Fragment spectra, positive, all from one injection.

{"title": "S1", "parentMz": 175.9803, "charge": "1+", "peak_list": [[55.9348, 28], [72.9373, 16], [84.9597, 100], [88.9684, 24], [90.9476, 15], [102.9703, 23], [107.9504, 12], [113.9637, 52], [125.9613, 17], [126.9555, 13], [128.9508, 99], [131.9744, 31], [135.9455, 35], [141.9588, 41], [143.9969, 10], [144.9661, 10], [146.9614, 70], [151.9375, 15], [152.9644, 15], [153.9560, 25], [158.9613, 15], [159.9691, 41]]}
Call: Likely inorganic or metal-containing ion. Estimated probability 0.80. RT 7.8 min.

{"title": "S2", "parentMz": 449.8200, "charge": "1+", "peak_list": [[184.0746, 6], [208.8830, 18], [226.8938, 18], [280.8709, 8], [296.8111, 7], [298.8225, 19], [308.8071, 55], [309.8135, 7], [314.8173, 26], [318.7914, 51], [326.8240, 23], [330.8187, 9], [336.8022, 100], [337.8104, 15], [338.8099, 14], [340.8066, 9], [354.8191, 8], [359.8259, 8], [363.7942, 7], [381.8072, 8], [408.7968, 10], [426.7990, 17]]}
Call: Likely inorganic or metal-containing ion. Estimated probability 0.80. RT 7.8 min.

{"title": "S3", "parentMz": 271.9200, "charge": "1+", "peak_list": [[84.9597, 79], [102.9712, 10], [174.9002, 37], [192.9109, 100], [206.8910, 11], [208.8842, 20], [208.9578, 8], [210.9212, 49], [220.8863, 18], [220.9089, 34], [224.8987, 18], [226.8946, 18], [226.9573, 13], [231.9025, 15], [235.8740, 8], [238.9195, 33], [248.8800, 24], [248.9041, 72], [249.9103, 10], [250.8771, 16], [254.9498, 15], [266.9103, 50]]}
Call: Likely inorganic or metal-containing ion. Estimated probability 0.80. RT 7.9 min.

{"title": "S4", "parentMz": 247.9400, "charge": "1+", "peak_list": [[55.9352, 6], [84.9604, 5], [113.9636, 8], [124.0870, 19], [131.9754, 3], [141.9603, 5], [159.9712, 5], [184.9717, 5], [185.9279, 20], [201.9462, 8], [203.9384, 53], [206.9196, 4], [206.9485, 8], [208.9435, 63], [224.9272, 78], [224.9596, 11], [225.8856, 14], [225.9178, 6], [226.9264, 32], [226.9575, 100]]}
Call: Likely inorganic or metal-containing ion. Estimated probability 0.80. RT 7.9 min.

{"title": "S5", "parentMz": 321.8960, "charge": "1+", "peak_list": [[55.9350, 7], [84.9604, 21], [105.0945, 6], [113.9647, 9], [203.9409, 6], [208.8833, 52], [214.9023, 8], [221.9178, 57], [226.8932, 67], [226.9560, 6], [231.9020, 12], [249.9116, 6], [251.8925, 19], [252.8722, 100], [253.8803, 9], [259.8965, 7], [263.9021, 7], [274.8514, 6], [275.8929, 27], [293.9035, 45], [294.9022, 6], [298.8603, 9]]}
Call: Likely inorganic or metal-containing ion. Estimated probability 0.80. RT 7.9 min.

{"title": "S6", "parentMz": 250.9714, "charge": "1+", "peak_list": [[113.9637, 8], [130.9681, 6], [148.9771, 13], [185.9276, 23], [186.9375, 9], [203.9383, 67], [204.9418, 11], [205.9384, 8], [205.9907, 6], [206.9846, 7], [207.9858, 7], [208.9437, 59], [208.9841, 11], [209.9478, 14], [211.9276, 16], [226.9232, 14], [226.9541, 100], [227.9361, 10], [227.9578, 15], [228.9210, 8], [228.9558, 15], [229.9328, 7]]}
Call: Likely inorganic or metal-containing ion. Estimated probability 0.65. RT 8.0 min.

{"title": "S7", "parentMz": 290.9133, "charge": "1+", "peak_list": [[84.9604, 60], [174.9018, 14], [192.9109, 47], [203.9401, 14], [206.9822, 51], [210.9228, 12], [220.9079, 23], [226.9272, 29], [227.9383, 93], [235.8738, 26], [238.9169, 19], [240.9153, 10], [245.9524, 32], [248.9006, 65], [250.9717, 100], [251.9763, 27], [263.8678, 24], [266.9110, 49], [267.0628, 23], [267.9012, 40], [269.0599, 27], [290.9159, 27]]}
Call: Likely inorganic or metal-containing ion. Estimated probability 0.80. RT 8.1 min.

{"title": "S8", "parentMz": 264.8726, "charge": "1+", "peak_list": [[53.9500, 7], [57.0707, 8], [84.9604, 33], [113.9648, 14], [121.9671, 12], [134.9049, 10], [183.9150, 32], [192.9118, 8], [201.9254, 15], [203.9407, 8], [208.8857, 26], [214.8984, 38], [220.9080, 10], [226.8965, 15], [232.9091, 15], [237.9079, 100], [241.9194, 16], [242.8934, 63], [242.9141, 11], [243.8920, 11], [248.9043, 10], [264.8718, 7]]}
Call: Likely inorganic or metal-containing ion. Estimated probability 0.80. RT 8.1 min.

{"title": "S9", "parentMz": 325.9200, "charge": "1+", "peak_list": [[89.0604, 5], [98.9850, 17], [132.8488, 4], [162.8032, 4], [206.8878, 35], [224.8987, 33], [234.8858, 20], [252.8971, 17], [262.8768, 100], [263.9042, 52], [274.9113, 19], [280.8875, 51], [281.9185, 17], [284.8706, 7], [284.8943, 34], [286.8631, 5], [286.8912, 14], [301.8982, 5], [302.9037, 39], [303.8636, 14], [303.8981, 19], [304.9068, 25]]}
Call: Likely inorganic or metal-containing ion. Estimated probability 0.80. RT 8.3 min.

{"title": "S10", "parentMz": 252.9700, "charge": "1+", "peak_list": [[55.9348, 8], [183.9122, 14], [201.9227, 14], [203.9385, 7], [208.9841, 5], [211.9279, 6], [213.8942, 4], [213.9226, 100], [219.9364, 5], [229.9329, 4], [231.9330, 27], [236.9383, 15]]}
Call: Likely inorganic or metal-containing ion. Estimated probability 0.80. RT 8.4 min.

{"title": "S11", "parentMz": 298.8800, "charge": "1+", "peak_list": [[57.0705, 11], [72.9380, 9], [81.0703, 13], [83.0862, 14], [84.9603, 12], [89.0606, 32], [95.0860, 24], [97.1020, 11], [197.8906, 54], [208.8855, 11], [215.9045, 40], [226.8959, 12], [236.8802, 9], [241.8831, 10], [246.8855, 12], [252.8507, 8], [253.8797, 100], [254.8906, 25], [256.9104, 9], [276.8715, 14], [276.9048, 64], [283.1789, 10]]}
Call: Likely inorganic or metal-containing ion. Estimated probability 0.65. RT 8.4 min.

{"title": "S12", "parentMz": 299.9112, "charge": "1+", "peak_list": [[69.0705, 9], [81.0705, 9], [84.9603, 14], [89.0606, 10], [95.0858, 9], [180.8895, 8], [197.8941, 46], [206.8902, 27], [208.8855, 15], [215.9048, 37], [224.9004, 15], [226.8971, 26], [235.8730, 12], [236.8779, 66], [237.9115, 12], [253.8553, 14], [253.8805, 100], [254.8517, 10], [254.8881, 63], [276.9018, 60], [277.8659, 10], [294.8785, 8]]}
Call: Likely inorganic or metal-containing ion. Estimated probability 0.80. RT 8.6 min.

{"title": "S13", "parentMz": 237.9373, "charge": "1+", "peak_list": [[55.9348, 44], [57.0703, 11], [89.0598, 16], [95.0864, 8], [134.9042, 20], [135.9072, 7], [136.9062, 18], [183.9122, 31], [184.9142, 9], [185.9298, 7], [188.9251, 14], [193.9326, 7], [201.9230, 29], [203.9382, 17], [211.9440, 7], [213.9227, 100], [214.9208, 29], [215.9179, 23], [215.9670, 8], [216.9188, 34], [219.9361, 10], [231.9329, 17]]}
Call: Likely inorganic or metal-containing ion. Estimated probability 0.80. RT 8.9 min.

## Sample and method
MS platform: Q Exactive
Preparation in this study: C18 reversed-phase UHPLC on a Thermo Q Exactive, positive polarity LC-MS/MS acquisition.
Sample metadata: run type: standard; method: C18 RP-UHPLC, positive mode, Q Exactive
Study: ONR HumanStudy
